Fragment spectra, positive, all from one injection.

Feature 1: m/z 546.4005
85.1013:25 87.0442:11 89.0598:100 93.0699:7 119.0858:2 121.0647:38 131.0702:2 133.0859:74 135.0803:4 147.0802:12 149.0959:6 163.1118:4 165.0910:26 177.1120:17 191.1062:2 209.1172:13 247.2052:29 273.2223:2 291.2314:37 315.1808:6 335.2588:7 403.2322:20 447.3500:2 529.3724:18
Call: Neutral losses: NH3 to 529.3724. [M+NH4]+ of C29H52O8; a weak lead is CCCCCCCCCc1ccc(OCCOCCOCCOCCOCCOCCOCCO)cc1 or something close to it. Class: Benzene and substituted derivatives. Confidence 0.52. Observed at 5.4 min.
Candidates for C29H52O8 [M+NH4]+, with the chance of each: CCCCCCCCCc1ccc(OCCOCCOCCOCCOCCOCCOCCO)cc1 (22%) | CCCCCCC(C)(C)c1ccc(OCCOCCOCCOCCOCCOCCOCCO)cc1 (18%) | not listed (60%)

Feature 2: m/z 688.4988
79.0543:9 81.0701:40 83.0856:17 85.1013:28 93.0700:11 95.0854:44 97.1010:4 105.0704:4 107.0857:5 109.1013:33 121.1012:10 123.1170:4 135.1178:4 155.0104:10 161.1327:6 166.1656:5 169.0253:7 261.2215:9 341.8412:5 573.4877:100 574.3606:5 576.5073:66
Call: C38H72O8P+; most likely C38H71O8P as [M+H]+. No structure assigned. Class: Glycerophospholipids. What was isolated is the M+1 isotope of that ion. Confidence 0.86. Observed at 5.2 min.

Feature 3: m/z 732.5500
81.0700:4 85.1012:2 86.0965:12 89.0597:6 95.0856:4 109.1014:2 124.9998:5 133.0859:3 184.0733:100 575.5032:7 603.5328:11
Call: Fragments with one fitting formula: 89.0597 C4H9O2+, 86.0965 C5H12N+. Observed at 5.4 min.

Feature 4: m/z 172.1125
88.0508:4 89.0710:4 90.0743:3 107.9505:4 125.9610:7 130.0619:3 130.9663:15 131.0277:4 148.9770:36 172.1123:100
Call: Likely inorganic or metal-containing ion. Confidence 0.80. Observed at 3.1 min.

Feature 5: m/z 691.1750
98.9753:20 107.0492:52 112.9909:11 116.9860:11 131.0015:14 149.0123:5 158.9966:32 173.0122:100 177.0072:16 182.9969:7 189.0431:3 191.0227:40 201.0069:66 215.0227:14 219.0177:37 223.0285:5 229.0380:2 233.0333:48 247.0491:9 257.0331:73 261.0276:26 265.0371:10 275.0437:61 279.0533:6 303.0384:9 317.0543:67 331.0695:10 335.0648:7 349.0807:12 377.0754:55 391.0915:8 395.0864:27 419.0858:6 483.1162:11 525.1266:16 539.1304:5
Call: Fragments with one fitting formula: 107.0492 C7H7O+. Formula candidates: C25H41O18P2+ (100% of fragment height). Observed at 2.1 min.

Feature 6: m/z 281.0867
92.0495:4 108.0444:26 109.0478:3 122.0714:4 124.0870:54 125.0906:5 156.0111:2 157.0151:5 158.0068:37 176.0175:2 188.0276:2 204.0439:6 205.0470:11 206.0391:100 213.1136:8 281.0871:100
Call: Fragments with one fitting formula: 124.0870 C6H10N3+, 108.0444 C6H6NO+. Observed at 2.0 min.

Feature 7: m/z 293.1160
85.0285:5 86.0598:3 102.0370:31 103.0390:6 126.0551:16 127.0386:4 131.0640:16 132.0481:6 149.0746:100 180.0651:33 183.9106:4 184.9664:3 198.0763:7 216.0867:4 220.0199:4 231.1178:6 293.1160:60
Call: Neutral losses: C6H10O5 to 131.0640. Best ion formula, uncertain: C11H21N2O5S+. This scan alone may not settle the call. Confidence 0.87. Observed at 2.0 min.

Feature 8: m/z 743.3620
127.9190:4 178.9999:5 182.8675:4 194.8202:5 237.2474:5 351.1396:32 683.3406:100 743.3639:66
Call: Neutral losses: C2H4O2 to 683.3406. [M+Na]+ of C38H56O13; a weak lead is Cucurbitacin B 2-O-beta-D-glucoside, CC(=O)OC(C)(C)C=CC(=O)C(C)(O)C1C(O)CC2(C)C3CC=C4C(CC(OC5OC(CO)C(O)C(O)C5O)C(=O)C4(C)C)C3(C)C(=O)CC12C or something close to it. Class: Steroids and steroid derivatives. Confidence 0.51. Observed at 3.8 min.
Candidates for C38H56O13 [M+Na]+, with the chance of each: Cucurbitacin B 2-O-beta-D-glucoside, CC(=O)OC(C)(C)C=CC(=O)C(C)(O)C1C(O)CC2(C)C3CC=C4C(CC(OC5OC(CO)C(O)C(O)C5O)C(=O)C4(C)C)C3(C)C(=O)CC12C (51%) | CC(=O)OC(C)(C)CCC(=O)C(C)(O)C1C(OC2OC(CO)C(O)C(O)C2O)CC2(C)C3CC=C4C(C=C(O)C(=O)C4(C)C)C3(C)C(=O)CC12C (8%) | CC(=O)OC(C)(C)C=CC(=O)C(C)(O)C1C(O)CC2(C)C3CC=C4C(CC5OC6OC(CO)C(O)C(O)C6OC5(O)C4(C)C)C3(C)C(=O)CC12C (3%) | not listed (38%)

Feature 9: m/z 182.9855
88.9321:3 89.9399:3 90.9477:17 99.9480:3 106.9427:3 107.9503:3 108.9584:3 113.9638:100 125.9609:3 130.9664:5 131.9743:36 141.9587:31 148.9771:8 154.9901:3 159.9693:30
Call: Likely inorganic or metal-containing ion. Confidence 0.80. Observed at 4.5 min.

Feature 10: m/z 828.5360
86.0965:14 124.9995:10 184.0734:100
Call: Best ion formula, uncertain: C44H79NO11P+. Class: Glycerophospholipids. Confidence 0.87. Observed at 5.3 min.

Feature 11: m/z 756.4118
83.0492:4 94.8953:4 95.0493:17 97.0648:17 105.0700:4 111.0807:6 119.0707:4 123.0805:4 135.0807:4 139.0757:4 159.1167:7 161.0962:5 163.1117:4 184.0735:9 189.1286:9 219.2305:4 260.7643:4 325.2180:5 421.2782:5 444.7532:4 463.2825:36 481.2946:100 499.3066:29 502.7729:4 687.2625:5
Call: Fragments with one fitting formula: 159.1167 C12H15+, 111.0807 C7H11O+, 97.0648 C6H9O+, 95.0493 C6H7O+. Observed at 3.7 min.

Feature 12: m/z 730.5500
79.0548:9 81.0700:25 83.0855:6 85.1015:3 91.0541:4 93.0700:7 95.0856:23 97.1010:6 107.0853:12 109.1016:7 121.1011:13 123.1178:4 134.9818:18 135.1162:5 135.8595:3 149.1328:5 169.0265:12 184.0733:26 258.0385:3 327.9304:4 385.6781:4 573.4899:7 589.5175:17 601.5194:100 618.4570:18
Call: Fragments with one fitting formula: 121.1011 C9H13+, 109.1016 C8H13+, 107.0853 C8H11+, 97.1010 C7H13+, 95.0856 C7H11+, 93.0700 C7H9+, 81.0700 C6H9+, 79.0548 C6H7+. Observed at 5.1 min.

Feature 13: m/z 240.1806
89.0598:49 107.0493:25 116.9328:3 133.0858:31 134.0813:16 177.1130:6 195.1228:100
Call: Neutral losses: C2H7N to 195.1228. Likely 3,6,9,12-Tetraoxatetradecan-1-ol, CCOCCOCCOCCOCCO (C10H22O5, [M+NH4]+). Class: Organooxygen compounds. Confidence 0.71. Observed at 0.6 min.
Candidates for C10H22O5 [M+NH4]+, with the chance of each: 3,6,9,12-Tetraoxatetradecan-1-ol, CCOCCOCCOCCOCCO (71%) | not listed (29%)

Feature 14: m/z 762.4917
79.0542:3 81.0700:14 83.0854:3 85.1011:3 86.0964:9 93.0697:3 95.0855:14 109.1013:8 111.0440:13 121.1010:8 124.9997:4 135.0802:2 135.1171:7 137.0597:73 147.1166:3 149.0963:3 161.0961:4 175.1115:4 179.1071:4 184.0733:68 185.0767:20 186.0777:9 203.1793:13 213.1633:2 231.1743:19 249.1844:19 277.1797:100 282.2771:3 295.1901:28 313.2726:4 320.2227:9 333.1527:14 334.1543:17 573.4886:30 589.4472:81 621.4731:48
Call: Neutral losses: C2H8NO4P to 621.4731. Fragments with one fitting formula: 135.1171 C10H15+, 121.1010 C9H13+, 111.0440 C6H7O2+, 109.1013 C8H13+, 95.0855 C7H11+, 86.0964 C5H12N+, 81.0700 C6H9+. Observed at 5.1 min.

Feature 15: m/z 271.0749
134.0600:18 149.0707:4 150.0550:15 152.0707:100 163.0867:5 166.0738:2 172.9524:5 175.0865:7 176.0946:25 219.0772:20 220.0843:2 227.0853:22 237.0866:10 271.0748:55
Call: Neutral losses: H2S to 237.0866, CO2 to 227.0853. Tentatively Cc1ncc(CO)c(C2NC(C(=O)O)CS2)c1O (C11H14N2O4S, [M+H]+). Class: Carboxylic acids and derivatives. Confidence 0.55. Observed at 0.5 min.
Candidates for C11H14N2O4S [M+H]+, with the chance of each: Cc1ncc(CO)c(C2NC(C(=O)O)CS2)c1O (55%) | Cc1ncc(CO)c(C=NC(CS)C(=O)O)c1O (in silico) (7%) | not listed (38%)

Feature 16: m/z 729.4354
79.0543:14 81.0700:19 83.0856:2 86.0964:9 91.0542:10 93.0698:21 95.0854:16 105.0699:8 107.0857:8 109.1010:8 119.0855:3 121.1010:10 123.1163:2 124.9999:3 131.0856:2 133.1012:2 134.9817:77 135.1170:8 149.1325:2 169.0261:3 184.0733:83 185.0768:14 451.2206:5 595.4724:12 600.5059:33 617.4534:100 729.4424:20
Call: Fragments with one fitting formula: 121.1010 C9H13+, 109.1010 C8H13+, 95.0854 C7H11+, 93.0698 C7H9+, 91.0542 C7H7+, 86.0964 C5H12N+, 81.0700 C6H9+, 79.0543 C6H7+. Observed at 5.3 min.

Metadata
Source: Cucumis melo and Bacillus subtilis
Instrument: Q Exactive
Preparation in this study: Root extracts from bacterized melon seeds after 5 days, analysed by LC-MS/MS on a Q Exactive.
This injection: time: 5 days; material: seed root; setting: root position: extremo; strain: FZB42
Dataset: Bacterized roots 3
MassIVE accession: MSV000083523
